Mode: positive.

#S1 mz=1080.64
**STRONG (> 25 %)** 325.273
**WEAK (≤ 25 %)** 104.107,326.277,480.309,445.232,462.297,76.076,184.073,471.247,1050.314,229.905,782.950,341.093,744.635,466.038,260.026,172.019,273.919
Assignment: Small ions: 104.107 C5H14NO+, 76.076 C3H10NO+. Formula: undetermined. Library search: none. RT 15.7 min.

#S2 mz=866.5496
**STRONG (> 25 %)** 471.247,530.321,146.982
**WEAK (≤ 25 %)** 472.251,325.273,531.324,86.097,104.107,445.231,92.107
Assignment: Small ions: 104.107 C5H14NO+, 86.097 C5H12N+. Formula: undetermined. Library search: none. RT 15.7 min.

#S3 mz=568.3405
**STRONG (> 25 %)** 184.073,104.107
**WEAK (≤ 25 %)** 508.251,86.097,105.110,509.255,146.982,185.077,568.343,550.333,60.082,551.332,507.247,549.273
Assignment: Small ions: 104.107 C5H14NO+, 86.097 C5H12N+. Formula: undetermined. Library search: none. RT 15.7 min.

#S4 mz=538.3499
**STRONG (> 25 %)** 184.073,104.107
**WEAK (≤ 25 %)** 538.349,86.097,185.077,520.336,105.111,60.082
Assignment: Small ions: 104.107 C5H14NO+, 86.097 C5H12N+. Formula: undetermined. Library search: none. RT 15.7 min.

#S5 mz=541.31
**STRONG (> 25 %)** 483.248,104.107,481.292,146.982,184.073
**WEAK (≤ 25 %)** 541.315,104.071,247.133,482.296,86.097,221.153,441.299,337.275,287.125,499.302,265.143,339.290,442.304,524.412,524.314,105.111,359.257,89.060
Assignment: Small ions: 104.107 C5H14NO+, 104.071 C4H10NO2+, 86.097 C5H12N+. Formula: undetermined. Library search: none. RT 15.7 min.

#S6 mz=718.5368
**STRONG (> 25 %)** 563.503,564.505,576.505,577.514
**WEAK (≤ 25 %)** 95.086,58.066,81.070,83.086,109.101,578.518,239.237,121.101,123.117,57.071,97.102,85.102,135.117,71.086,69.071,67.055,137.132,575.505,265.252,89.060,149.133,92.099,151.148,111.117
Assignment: Small ions: 137.132 C10H17+, 123.117 C9H15+, 121.101 C9H13+, 109.101 C8H13+, 97.102 C7H13+, 95.086 C7H11+, 85.102 C6H13+, 83.086 C6H11+, 81.070 C6H9+, 71.086 C5H11+, 69.071 C5H9+, 67.055 C5H7+, 58.066 C3H8N+, 57.071 C4H9+. Formula: undetermined. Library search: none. RT 15.8 min.

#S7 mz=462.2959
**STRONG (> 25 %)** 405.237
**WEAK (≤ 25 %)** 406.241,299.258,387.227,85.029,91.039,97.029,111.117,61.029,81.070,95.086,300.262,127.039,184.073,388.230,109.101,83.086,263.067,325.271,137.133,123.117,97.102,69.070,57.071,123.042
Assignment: Small ions: 97.029 C5H5O2+, 91.039 C3H7O3+, 85.029 C4H5O2+. Formula: undetermined. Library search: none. RT 15.8 min.

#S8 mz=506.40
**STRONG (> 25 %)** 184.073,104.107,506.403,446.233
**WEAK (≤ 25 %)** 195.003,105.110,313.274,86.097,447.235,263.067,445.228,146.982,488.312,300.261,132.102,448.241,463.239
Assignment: Small ions: 104.107 C5H14NO+, 86.097 C5H12N+. Formula: undetermined. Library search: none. RT 15.8 min.

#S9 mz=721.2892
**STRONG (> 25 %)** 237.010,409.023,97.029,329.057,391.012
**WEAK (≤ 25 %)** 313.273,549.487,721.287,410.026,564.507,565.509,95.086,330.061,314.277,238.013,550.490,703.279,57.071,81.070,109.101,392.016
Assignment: Small ions: 97.029 C5H5O2+, 95.086 C7H11+. Formula: undetermined. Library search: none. RT 15.8 min.

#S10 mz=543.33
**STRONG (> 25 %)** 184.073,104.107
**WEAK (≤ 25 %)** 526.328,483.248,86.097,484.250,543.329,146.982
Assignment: Small ions: 104.107 C5H14NO+, 86.097 C5H12N+. Formula: undetermined. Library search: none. RT 15.8 min.

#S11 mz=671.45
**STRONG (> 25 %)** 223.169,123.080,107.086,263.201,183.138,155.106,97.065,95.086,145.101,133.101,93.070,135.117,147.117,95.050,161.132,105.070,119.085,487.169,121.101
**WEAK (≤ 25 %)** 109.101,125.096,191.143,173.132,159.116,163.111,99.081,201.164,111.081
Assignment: Small ions: 161.132 C12H17+, 147.117 C11H15+, 133.101 C10H13+, 121.101 C9H13+, 119.085 C9H11+, 111.081 C7H11O+, 109.101 C8H13+, 107.086 C8H11+, 105.070 C8H9+, 99.081 C6H11O+, 97.065 C6H9O+, 95.086 C7H11+, 95.050 C6H7O+, 93.070 C7H9+. Formula: undetermined. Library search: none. RT 15.8 min.

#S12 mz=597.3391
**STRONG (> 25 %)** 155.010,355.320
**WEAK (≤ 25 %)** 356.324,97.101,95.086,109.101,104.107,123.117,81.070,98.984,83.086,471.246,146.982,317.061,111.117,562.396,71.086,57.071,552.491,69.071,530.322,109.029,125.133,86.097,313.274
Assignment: Small ions: 123.117 C9H15+, 111.117 C8H15+, 109.101 C8H13+, 104.107 C5H14NO+, 97.101 C7H13+, 95.086 C7H11+, 83.086 C6H11+, 81.070 C6H9+. Formula: undetermined. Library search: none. RT 15.8 min.

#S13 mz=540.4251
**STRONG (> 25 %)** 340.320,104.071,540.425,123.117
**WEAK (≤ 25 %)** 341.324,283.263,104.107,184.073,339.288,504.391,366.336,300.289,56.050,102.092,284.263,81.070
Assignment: Small ions: 123.117 C9H15+, 104.107 C5H14NO+, 104.071 C4H10NO2+. Formula: undetermined. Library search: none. RT 15.9 min.

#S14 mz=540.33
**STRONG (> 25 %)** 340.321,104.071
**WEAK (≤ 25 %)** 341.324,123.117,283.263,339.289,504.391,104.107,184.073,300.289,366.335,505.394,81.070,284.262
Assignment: Small ions: 123.117 C9H15+, 104.071 C4H10NO2+. Formula: undetermined. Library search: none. RT 15.9 min.

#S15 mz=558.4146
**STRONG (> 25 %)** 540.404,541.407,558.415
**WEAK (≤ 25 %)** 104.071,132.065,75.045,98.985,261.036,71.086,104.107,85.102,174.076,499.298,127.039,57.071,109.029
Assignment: Small ions: 132.065 C5H10NO3+, 104.071 C4H10NO2+, 75.045 C3H7O2+. Formula: undetermined. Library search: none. RT 15.9 min.

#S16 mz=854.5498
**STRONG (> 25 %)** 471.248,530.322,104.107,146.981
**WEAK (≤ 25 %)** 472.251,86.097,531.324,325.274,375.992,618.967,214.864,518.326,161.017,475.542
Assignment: Small ions: 104.107 C5H14NO+, 86.097 C5H12N+. Formula: undetermined. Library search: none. RT 15.9 min.

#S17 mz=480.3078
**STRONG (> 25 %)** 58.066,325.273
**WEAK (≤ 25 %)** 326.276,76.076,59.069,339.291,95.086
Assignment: Small ions: 76.076 C3H10NO+, 58.066 C3H8N+. Formula: undetermined. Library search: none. RT 15.9 min.

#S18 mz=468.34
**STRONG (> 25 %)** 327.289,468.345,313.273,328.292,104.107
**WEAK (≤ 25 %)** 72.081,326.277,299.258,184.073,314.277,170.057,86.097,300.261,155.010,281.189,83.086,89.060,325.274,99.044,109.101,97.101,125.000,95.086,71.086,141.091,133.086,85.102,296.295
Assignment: Small ions: 104.107 C5H14NO+, 72.081 C4H10N+. Formula: undetermined. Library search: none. RT 16.0 min.

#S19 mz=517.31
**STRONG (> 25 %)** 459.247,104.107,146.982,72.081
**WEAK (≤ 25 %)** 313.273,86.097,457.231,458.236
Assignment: Small ions: 104.107 C5H14NO+, 86.097 C5H12N+, 72.081 C4H10N+. Formula: undetermined. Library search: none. RT 16.0 min.

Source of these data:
Species: Theonella swinhoei
Instrument: Q Exactive
Preparation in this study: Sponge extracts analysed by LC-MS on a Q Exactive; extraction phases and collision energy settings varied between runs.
Project: Theonella swinhoei (white chemotype)
